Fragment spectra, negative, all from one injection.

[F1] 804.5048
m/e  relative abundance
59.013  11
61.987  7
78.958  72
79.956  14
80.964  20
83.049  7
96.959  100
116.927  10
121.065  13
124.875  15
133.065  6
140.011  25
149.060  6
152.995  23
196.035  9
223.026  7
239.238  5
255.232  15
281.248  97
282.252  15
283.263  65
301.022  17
Formula: undetermined. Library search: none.

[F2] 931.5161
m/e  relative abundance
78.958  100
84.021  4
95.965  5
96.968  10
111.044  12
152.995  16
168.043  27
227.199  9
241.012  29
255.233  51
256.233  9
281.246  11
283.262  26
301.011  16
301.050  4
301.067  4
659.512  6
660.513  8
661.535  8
A weak lead: PI 38:5;O3, C47H81O16P, [M-H]-. Confidence 0.53.
Peak assignments: 661.535 = C41H73O6-; 659.512 = C41H72O4P-; 283.262 = C18H35O2-; 281.246 = C18H33O2-; 227.199 = C14H27O2-; 111.044 = C6H7O2-; 96.968 = H2O4P-; 78.958 = O3P-

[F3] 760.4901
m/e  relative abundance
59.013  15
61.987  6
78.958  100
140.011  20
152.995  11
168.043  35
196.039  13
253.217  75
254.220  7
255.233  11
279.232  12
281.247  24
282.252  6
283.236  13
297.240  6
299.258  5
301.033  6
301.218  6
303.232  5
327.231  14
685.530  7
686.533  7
Best ion formula, uncertain: C43H71NO8P-.
Peak assignments: 327.231 = C22H31O2-; 303.232 = C20H31O2-; 299.258 = C18H35O3-; 281.247 = C18H33O2-; 279.232 = C18H31O2-; 168.043 = C4H11NO4P-; 140.011 = C2H7NO4P-; 78.958 = O3P-; 59.013 = C2H3O2-

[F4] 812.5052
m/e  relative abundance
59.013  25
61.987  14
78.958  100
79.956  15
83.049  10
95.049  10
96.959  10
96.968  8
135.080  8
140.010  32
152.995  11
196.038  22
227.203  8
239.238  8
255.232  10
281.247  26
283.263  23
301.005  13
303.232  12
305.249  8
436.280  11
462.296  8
Formula: undetermined. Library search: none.

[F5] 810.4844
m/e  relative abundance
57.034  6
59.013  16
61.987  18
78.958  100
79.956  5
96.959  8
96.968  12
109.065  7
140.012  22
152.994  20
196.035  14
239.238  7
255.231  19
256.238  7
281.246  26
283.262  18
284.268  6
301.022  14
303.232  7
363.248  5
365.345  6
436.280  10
Formula: undetermined. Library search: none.

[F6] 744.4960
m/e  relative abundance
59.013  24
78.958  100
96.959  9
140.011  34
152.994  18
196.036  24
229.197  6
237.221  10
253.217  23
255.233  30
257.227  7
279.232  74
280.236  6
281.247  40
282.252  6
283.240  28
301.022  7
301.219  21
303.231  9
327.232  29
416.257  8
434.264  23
A weak lead: PE 38:6, C43H74NO8P, [M-H-H2O]-. Another ion of the same compound would help confirm this. Confidence 0.52.
Peak assignments: 434.264 = C21H41NO6P-; 327.232 = C22H31O2-; 303.231 = C20H31O2-; 281.247 = C18H33O2-; 279.232 = C18H31O2-; 257.227 = C19H29-; 237.221 = C16H29O-; 140.011 = C2H7NO4P-; 78.958 = O3P-; 59.013 = C2H3O2-

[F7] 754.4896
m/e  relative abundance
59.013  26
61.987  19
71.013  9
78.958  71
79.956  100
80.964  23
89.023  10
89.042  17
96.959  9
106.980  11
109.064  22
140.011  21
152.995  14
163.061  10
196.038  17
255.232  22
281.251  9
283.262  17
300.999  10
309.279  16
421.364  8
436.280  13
Formula: undetermined. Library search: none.

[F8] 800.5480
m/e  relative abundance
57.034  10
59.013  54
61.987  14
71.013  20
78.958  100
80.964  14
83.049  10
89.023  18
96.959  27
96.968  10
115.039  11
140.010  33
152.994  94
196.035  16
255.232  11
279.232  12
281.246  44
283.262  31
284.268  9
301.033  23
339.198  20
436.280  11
Formula: undetermined. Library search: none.

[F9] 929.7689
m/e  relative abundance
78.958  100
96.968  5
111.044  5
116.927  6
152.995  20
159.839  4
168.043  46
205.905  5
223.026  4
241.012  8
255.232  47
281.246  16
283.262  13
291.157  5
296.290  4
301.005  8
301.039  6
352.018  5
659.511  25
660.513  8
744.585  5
Likely the lipid SM 46:1;O2 (C51H103N2O6P, [M+CH3COO]-). Confidence 0.74.
Peak assignments: 744.585 = C42H83NO7P-; 659.511 = C36H72N2O6P-; 291.157 = C17H23O4-; 283.262 = C18H35O2-; 281.246 = C18H33O2-; 255.232 = C16H31O2-; 223.026 = C9H8N2O3P-; 168.043 = C4H11NO4P-; 111.044 = C6H7O2-; 96.968 = H2O4P-; 78.958 = O3P-

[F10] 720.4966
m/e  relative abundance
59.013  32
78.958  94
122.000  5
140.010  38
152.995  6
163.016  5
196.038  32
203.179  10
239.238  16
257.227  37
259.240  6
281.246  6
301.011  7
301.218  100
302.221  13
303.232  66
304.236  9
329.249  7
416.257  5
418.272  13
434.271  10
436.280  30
Ion formula C41H71NO7P-; adduct and structure open. Class: Glycerophospholipids. Confidence 1.00.
Peak assignments: 436.280 = C21H43NO6P-; 303.232 = C20H31O2-; 281.246 = C18H33O2-; 259.240 = C19H31-; 257.227 = C19H29-; 203.179 = C15H23-; 163.016 = C5H8O4P-; 140.010 = C2H7NO4P-; 122.000 = C2H5NO3P-; 78.958 = O3P-; 59.013 = C2H3O2-

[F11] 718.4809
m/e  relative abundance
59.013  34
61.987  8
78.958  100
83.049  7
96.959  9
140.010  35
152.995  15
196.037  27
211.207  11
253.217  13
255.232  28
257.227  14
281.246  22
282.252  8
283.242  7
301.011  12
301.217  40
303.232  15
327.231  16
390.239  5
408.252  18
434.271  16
Best ion formula, uncertain: C41H69NO7P-. Class: Glycerophospholipids. Confidence 0.55.
Peak assignments: 408.252 = C26H34NO3-; 390.239 = C19H37NO5P-; 327.231 = C22H31O2-; 303.232 = C20H31O2-; 283.242 = C21H31-; 281.246 = C18H33O2-; 257.227 = C19H29-; 255.232 = C16H31O2-; 196.037 = C5H11NO5P-; 140.010 = C2H7NO4P-; 83.049 = C5H7O-; 78.958 = O3P-; 59.013 = C2H3O2-

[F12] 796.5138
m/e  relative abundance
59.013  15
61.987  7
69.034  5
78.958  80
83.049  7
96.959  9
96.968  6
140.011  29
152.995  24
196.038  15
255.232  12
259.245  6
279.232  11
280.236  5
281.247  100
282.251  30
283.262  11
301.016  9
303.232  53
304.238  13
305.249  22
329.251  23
Likely the lipid PE 36:5 (C41H72NO8P, [M+CH3COO]-). Another ion of the same compound would help confirm this. Confidence 0.76.
Peak assignments: 303.232 = C20H31O2-; 283.262 = C18H35O2-; 281.247 = C18H33O2-; 279.232 = C18H31O2-; 255.232 = C16H31O2-; 140.011 = C2H7NO4P-; 96.968 = H2O4P-; 83.049 = C5H7O-; 78.958 = O3P-; 69.034 = C4H5O-; 59.013 = C2H3O2-

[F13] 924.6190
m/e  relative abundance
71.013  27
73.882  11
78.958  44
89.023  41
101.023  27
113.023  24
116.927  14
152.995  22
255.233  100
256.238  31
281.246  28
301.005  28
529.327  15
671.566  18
Best ion formula, uncertain: C48H91ClNO13-. Another ion of the same compound would help confirm this. Confidence 0.71.
Peak assignments: 529.327 = C29H50ClO6-; 281.246 = C18H33O2-; 113.023 = C5H5O3-; 101.023 = C4H5O3-; 89.023 = C3H5O3-; 78.958 = CClO2-; 71.013 = C3H3O2-

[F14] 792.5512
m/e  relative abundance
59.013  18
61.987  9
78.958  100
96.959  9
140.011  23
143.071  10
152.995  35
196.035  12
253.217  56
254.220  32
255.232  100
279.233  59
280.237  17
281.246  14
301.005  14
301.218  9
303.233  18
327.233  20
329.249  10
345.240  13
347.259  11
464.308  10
Formula: undetermined. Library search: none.

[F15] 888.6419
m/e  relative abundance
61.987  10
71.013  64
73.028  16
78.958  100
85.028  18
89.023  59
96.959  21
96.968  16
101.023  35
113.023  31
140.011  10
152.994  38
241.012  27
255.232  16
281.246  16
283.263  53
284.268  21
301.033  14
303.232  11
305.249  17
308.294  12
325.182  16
Best ion formula, uncertain: C48H90NO13-. Confidence 0.75.
Peak assignments: 325.182 = C24H23N-•; 308.294 = C20H38NO-; 303.232 = C20H31O2-; 301.033 = C15H9O7-; 283.263 = C18H35O2-; 281.246 = C18H33O2-; 255.232 = C16H31O2-; 113.023 = C5H5O3-; 101.023 = C4H5O3-; 89.023 = C3H5O3-; 85.028 = C4H5O2-; 71.013 = C3H3O2-

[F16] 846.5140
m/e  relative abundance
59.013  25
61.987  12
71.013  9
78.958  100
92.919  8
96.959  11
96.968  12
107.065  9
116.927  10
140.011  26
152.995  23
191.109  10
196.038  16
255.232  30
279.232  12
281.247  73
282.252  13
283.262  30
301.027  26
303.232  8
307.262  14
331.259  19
Formula: undetermined. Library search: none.

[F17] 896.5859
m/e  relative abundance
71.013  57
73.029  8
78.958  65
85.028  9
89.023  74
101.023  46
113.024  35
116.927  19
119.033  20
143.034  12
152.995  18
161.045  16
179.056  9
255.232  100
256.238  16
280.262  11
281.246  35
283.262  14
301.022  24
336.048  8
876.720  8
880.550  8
Likely the lipid Hex2Cer 34:1;O2 (C46H87NO13, [M+Cl]-). Another ion of the same compound would help confirm this. Confidence 0.81.
Peak assignments: 880.550 = C45H83ClNO13- loss of CH4; 283.262 = C18H35O2-; 281.246 = C18H33O2-; 280.262 = C18H34NO-; 255.232 = C16H31O2-; 161.045 = C6H9O5-; 143.034 = C6H7O4-; 113.024 = C5H5O3-; 101.023 = C4H5O3-; 89.023 = C3H5O3-; 85.028 = C4H5O2-; 73.029 = C3H5O2-; 71.013 = C3H3O2-

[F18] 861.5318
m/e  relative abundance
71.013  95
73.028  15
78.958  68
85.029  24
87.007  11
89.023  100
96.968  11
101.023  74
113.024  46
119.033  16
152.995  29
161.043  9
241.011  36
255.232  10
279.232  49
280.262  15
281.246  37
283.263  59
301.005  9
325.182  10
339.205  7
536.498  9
Formula: undetermined. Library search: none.

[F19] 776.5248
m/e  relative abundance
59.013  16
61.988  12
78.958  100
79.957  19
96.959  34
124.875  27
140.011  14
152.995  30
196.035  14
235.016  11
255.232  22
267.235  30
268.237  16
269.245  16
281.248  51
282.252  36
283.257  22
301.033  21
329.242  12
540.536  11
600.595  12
Best ion formula, uncertain: C44H75NO8P-.

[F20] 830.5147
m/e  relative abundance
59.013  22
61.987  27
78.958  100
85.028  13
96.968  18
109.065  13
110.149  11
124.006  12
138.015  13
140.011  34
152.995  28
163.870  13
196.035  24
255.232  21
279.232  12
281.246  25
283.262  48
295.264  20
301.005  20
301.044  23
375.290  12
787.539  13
Formula: undetermined. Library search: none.

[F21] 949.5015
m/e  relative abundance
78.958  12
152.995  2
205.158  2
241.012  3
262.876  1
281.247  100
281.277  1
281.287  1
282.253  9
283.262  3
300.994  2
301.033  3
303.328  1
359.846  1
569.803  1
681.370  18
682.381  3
A weak lead: PI 38:6, C47H79O13P, [M-H+HCOONa]-. Another ion of the same compound would help confirm this. Confidence 0.61.
Peak assignments: 281.247 = C18H33O2-; 78.958 = O3P-

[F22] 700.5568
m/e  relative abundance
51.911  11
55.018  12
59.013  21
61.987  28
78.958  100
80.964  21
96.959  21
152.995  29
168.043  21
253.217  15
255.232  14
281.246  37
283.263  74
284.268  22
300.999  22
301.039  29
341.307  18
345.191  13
Formula: undetermined. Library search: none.

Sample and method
Source given for the study: Rattus norvegicus
Acquired on: Thermo Q Exactive HF-X Orbitrap
Method: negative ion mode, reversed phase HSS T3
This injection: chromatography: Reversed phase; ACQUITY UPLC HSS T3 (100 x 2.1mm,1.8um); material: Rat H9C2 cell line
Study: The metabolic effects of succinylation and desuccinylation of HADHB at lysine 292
